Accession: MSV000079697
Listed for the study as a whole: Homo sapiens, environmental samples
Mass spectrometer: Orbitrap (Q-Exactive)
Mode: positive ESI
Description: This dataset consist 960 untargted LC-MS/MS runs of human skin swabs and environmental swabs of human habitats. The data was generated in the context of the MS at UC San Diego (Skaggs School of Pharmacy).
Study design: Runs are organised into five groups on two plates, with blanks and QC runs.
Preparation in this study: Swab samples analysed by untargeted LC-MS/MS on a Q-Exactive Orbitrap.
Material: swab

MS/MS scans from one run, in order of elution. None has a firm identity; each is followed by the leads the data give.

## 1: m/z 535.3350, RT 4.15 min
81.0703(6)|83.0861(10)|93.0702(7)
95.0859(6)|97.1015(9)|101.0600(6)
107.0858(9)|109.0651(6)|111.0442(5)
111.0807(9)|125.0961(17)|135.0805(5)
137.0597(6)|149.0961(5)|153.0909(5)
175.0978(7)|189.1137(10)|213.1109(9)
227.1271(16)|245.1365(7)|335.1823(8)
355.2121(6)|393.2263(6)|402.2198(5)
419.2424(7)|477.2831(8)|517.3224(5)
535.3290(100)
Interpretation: Small ions: 149.0961 C10H13O+, 135.0805 C9H11O+, 111.0807 C7H11O+, 111.0442 C6H7O2+, 109.0651 C7H9O+, 107.0858 C8H11+, 101.0600 C5H9O2+, 97.1015 C7H13+, 95.0859 C7H11+, 93.0702 C7H9+, 83.0861 C6H11+, 81.0703 C6H9+. Formula: undetermined. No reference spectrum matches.

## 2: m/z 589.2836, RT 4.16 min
81.0704(14) C6H9+|83.0861(23) C6H11+|93.0702(17) C7H9+
95.0859(17) C7H11+|97.0651(13) C6H9O+|97.1015(33) C7H13+
107.0858(21) C8H11+|109.0649(12) C7H9O+|111.0807(20) C7H11O+
123.0805(16)|125.0596(12) C7H9O2+|125.0962(59)
139.0752(42) C8H11O2+|141.0908(14) C8H13O2+|143.0703(21) C7H11O3+
143.1068(11) C8H15O2+|153.0928(15)|167.0701(26) C9H11O3+
171.1018(12) C9H15O3+|175.0965(18) C8H15O4+|189.1120(48) C9H17O4+
199.0964(24) C10H15O4+|213.1115(37) C11H17O4+|227.1274(100) C12H19O4+
245.1375(29) C12H21O5+|387.1994(27)|411.2020(11) C21H31O8+
447.3452(11)
Interpretation: Tentative composition C28H45O13+. A better scan would help confirm this. Confidence 0.71.

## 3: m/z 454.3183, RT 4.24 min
81.0705(9) C6H9+|84.0813(6) C5H10N+|87.0446(2) C4H7O2+
93.0703(3) C7H9+|95.0496(3) C6H7O+|95.0859(6) C7H11+
99.0445(3) C5H7O2+|107.0857(4) C8H11+|109.0651(2) C7H9O+
109.1017(4) C8H13+|111.0806(2) C7H11O+|119.0855(3) C9H11+
121.1015(4) C9H13+|123.0807(2)|123.1170(18) C9H15+
125.0961(5)|133.1014(2) C10H13+|135.1168(2) C10H15+
139.1117(3) C9H15O+|140.0683(5)|140.1433(16) C9H18N+
149.0959(2) C10H13O+|157.1221(4) C9H17O2+|163.1115(2) C11H15O+
203.1303(5) C13H17NO+•|315.1791(3) C16H27O6+|447.3482(2)
454.3162(100) C25H44NO6+ precursor
Interpretation: Tentative composition C25H44NO6+. Confidence 0.79.

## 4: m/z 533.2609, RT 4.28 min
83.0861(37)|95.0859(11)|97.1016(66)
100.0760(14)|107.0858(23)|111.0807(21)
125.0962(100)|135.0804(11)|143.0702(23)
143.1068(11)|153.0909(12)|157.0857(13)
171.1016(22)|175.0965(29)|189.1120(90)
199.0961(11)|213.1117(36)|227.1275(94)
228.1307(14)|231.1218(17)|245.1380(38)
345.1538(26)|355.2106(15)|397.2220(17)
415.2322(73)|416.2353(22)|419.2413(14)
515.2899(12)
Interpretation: Small ions: 171.1016 C9H15O3+, 157.0857 C8H13O3+, 143.1068 C8H15O2+, 143.0702 C7H11O3+, 135.0804 C9H11O+, 111.0807 C7H11O+, 107.0858 C8H11+, 100.0760 C5H10NO+, 97.1016 C7H13+, 95.0859 C7H11+, 83.0861 C6H11+. Formula: undetermined. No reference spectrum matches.

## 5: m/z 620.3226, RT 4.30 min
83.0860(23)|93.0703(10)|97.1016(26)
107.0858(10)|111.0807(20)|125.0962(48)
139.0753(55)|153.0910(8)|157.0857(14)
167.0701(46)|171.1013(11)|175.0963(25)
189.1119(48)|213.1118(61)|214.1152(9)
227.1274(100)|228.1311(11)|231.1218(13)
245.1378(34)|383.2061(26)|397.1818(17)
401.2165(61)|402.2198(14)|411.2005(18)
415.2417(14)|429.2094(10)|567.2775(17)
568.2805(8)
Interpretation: Small ions: 157.0857 C8H13O3+, 111.0807 C7H11O+, 107.0858 C8H11+, 97.1016 C7H13+, 93.0703 C7H9+, 83.0860 C6H11+. Formula: undetermined. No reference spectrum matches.

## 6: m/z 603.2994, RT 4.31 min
83.0860(27) C6H11+|93.0703(11) C7H9+|97.1016(29) C7H13+
107.0858(13) C8H11+|111.0806(22) C7H11O+|123.0806(10)
125.0962(52)|137.0595(10) C8H9O2+|139.0752(45) C8H11O2+
153.0909(12) C9H13O2+|157.0859(13) C8H13O3+|167.0701(32) C9H11O3+
171.1015(10) C9H15O3+|175.0964(27) C8H15O4+|189.1120(53) C9H17O4+
213.1116(49) C11H17O4+|227.1274(100) C12H19O4+|228.1309(12)
231.1258(10)|245.1380(34) C12H21O5+|383.2058(21) C20H31O7+
397.1906(10)|399.1993(10)|401.2165(40) C20H33O8+
402.2202(10)|411.2007(13) C21H31O8+|415.2415(12)
567.2789(14) C29H43O11+
Interpretation: Ion C29H47O13+, likely [M+H]+ of C29H46O13; structure open. Confidence 0.87.

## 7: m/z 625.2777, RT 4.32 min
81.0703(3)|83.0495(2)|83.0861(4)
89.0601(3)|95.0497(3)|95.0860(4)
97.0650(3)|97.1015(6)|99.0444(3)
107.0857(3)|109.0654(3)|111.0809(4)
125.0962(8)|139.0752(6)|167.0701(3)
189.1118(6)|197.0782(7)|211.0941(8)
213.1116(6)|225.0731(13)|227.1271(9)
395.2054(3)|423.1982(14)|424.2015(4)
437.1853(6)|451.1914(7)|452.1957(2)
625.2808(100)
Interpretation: Small ions: 111.0809 C7H11O+, 109.0654 C7H9O+, 107.0857 C8H11+, 99.0444 C5H7O2+, 97.1015 C7H13+, 97.0650 C6H9O+, 95.0860 C7H11+, 95.0497 C6H7O+, 89.0601 C4H9O2+, 83.0861 C6H11+, 83.0495 C5H7O+, 81.0703 C6H9+. Formula: undetermined. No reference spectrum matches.

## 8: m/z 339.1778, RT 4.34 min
81.0704(3) C6H9+|83.0860(2) C6H11+|93.0704(2) C7H9+
95.0859(4) C7H11+|97.0661(1)|97.1025(2)
107.0495(4) C7H7O+|107.0858(3) C8H11+|109.1015(2) C8H13+
111.0806(2) C7H11O+|119.0856(2) C9H11+|121.0650(2) C8H9O+
121.1013(2) C9H13+|123.0807(2)|133.1012(2) C10H13+
135.1166(2) C10H15+|139.0752(2) C8H11O2+|147.0823(2)
149.0594(1) C9H9O2+|149.0964(1) C10H13O+|153.0906(1) C9H13O2+
171.1378(4) C10H19O2+|183.1015(17) C10H15O3+|184.1049(2)
185.0267(2)|317.1060(2)|323.1728(3)
339.1774(100) C16H28NaO6+ precursor
Interpretation: Ion C16H28NaO6+, likely [M+Na]+ of C16H28O6; structure open. Another ion of the same compound would help confirm this. Confidence 0.87.

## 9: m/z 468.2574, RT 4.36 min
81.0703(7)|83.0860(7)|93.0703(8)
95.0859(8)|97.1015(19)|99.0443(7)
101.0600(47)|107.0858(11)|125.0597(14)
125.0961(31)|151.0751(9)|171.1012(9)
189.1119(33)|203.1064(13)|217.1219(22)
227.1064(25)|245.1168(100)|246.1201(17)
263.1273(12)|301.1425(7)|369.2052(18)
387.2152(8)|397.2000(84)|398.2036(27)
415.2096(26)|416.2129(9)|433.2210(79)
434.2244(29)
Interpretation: Precursor loses H2O + NH3 to 433.2210. Small ions: 125.0597 C7H9O2+, 107.0858 C8H11+, 101.0600 C5H9O2+, 99.0443 C5H7O2+, 97.1015 C7H13+, 95.0859 C7H11+, 93.0703 C7H9+, 83.0860 C6H11+, 81.0703 C6H9+. Ranked ion formulas (unconfirmed): C24H38NO8+ (78% of fragment height). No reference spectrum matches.

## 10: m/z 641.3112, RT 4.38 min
79.0547(3) C6H7+|81.0704(4) C6H9+|83.0861(3) C6H11+
89.0601(3) C4H9O2+|93.0702(4) C7H9+|95.0858(4) C7H11+
97.1016(10) C7H13+|107.0858(5) C8H11+|109.0652(3) C7H9O+
111.0808(3) C7H11O+|121.1015(3) C9H13+|123.0805(4)
125.0962(16)|135.0803(3) C9H11O+|153.0910(4) C9H13O2+
167.0691(4)|189.1120(12) C9H17O4+|211.0942(15) C9H16NaO4+
213.1115(3) C11H17O4+|227.0902(6)|227.1272(20) C12H19O4+
245.1419(3)|309.1307(6) C14H22NaO6+|435.2000(3) C21H32NaO8+
437.2136(19) C21H34NaO8+|438.2166(5)|453.2131(7) C23H33O9+
641.3134(100) C30H50NaO13+ precursor
Interpretation: Tentative composition C30H50NaO13+. Another ion of the same compound would help confirm this. Confidence 0.67.

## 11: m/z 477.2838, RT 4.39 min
81.0704(44) C6H9+|83.0860(54) C6H11+|93.0704(40) C7H9+
95.0859(46) C7H11+|97.1015(56) C7H13+|99.0444(60) C5H7O2+
107.0858(66) C8H11+|109.1014(56) C8H13+|111.0806(53) C7H11O+
121.1012(44) C9H13+|123.0805(34)|123.1170(32) C9H15+
125.0961(100)|127.1117(57) C8H15O+|133.1012(35) C10H13+
135.1166(35) C10H15+|147.1167(36) C11H15+|157.0878(36)
173.1345(31)|175.0986(59)|189.1143(81)
213.1146(45)|227.1308(70)|273.1330(75) C13H21O6+
287.1486(78) C14H23O6+|383.2060(46) C20H31O7+|443.2257(100)
477.2863(98) C27H41O7+ precursor
Interpretation: Tentative composition C27H41O7+. Confidence 0.60.

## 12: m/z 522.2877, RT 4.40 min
81.0705(10) C6H9+|83.0859(11) C6H11+|93.0703(11) C7H9+
95.0858(9) C7H11+|97.0652(7) C6H9O+|97.1016(26) C7H13+
107.0858(18) C8H11+|109.0650(8) C7H9O+|109.1017(11) C8H13+
111.0809(8) C7H11O+|121.1011(10) C9H13+|125.0962(47)
133.1015(9) C10H13+|135.0805(11) C9H11O+|143.1083(8)
153.0908(10) C9H13O2+|171.1017(16) C9H15O3+|189.1121(69) C9H17O4+
190.1152(7)|227.1275(100) C12H19O4+|228.1307(15)
245.1376(30) C12H21O5+|317.1599(11) C15H25O7+|397.2215(19) C21H33O7+
415.2361(7)|447.3466(8)|487.2531(39) C24H39O10+
488.2569(14)
Interpretation: Tentative composition C24H44NO11+.

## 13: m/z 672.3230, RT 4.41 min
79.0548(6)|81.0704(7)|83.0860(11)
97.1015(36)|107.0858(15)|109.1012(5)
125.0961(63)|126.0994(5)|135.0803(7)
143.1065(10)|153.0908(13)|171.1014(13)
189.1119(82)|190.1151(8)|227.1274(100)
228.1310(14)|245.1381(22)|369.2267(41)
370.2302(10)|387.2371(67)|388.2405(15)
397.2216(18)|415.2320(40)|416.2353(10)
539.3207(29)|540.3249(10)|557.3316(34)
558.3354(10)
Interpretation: Small ions: 171.1014 C9H15O3+, 143.1065 C8H15O2+, 135.0803 C9H11O+, 109.1012 C8H13+, 107.0858 C8H11+, 97.1015 C7H13+, 83.0860 C6H11+, 81.0704 C6H9+, 79.0548 C6H7+. Formula: undetermined. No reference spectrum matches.

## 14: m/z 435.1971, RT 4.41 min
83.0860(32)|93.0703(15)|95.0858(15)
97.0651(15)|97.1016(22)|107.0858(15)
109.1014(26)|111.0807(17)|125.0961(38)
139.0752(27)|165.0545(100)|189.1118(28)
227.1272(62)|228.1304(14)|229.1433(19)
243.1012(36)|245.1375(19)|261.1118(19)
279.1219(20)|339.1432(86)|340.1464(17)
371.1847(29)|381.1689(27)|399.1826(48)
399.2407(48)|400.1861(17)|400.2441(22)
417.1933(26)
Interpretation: Small ions: 111.0807 C7H11O+, 109.1014 C8H13+, 107.0858 C8H11+, 97.1016 C7H13+, 97.0651 C6H9O+, 95.0858 C7H11+, 93.0703 C7H9+, 83.0860 C6H11+. Formula: undetermined. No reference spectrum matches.

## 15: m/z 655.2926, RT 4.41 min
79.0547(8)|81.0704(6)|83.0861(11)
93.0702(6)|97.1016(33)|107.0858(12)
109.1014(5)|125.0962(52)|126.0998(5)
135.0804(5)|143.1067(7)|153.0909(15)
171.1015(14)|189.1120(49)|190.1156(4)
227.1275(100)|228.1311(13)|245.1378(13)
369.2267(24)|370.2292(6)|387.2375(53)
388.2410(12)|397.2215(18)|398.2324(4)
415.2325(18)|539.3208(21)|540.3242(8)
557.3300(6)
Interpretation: Small ions: 171.1015 C9H15O3+, 143.1067 C8H15O2+, 135.0804 C9H11O+, 107.0858 C8H11+, 97.1016 C7H13+, 93.0702 C7H9+, 83.0861 C6H11+, 81.0704 C6H9+, 79.0547 C6H7+. Formula: undetermined. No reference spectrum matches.

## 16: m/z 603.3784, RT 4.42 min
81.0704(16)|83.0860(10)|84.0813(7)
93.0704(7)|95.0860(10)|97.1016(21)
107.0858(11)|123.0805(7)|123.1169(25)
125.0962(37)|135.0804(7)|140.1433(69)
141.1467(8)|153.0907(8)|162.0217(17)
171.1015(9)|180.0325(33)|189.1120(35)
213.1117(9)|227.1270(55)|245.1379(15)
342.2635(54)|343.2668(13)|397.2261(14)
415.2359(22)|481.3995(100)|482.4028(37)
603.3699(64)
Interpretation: Small ions: 171.1015 C9H15O3+, 140.1433 C9H18N+, 135.0804 C9H11O+, 123.1169 C9H15+, 107.0858 C8H11+, 97.1016 C7H13+, 95.0860 C7H11+, 93.0704 C7H9+, 84.0813 C5H10N+, 83.0860 C6H11+, 81.0704 C6H9+. Formula: undetermined. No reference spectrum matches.

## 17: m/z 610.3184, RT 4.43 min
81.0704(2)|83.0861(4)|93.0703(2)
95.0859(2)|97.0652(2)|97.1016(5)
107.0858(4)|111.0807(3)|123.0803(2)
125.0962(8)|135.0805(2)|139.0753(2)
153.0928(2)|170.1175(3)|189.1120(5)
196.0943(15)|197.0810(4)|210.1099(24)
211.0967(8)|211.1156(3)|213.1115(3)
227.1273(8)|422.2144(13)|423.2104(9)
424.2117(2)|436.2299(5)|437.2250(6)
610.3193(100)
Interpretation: Small ions: 170.1175 C9H16NO2+, 135.0805 C9H11O+, 111.0807 C7H11O+, 107.0858 C8H11+, 97.1016 C7H13+, 97.0652 C6H9O+, 95.0859 C7H11+, 93.0703 C7H9+, 83.0861 C6H11+, 81.0704 C6H9+. Formula: undetermined. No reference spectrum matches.

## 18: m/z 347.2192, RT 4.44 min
79.0547(3)|81.0704(6) C6H9+|83.0860(15) C6H11+
91.0546(3)|93.0703(5) C7H9+|95.0859(6) C7H11+
97.1015(29) C7H13+|107.0858(10) C8H11+|109.1014(4)
111.0807(8) C7H11O+|119.0856(10) C9H11+|121.1012(4) C9H13+
125.0961(53)|129.0910(5) C7H13O2+|135.0804(5) C9H11O+
139.0753(3)|139.1116(4) C9H15O+|143.1065(13) C8H15O2+
153.0910(7) C9H13O2+|157.0857(5) C8H13O3+|171.1014(20) C9H15O3+
175.0964(20) C8H15O4+|189.1119(100) C9H17O4+|190.1152(7)
243.1744(5) C17H23O+|303.1949(4)|313.2008(20)
347.2189(61) C19H32NaO4+ precursor
Interpretation: Tentative composition C19H32NaO4+. Another ion of the same compound would help confirm this. Confidence 0.74.

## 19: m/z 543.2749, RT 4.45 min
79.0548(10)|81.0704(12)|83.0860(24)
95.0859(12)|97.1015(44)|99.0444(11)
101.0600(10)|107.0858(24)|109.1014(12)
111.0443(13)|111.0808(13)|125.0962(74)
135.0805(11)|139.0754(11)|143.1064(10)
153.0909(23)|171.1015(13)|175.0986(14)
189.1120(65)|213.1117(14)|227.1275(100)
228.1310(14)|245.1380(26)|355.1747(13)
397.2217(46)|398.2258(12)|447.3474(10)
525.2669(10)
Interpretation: Small ions: 171.1015 C9H15O3+, 135.0805 C9H11O+, 111.0808 C7H11O+, 111.0443 C6H7O2+, 109.1014 C8H13+, 107.0858 C8H11+, 101.0600 C5H9O2+, 99.0444 C5H7O2+, 97.1015 C7H13+, 95.0859 C7H11+, 83.0860 C6H11+, 81.0704 C6H9+, 79.0548 C6H7+. Formula: undetermined. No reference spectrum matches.
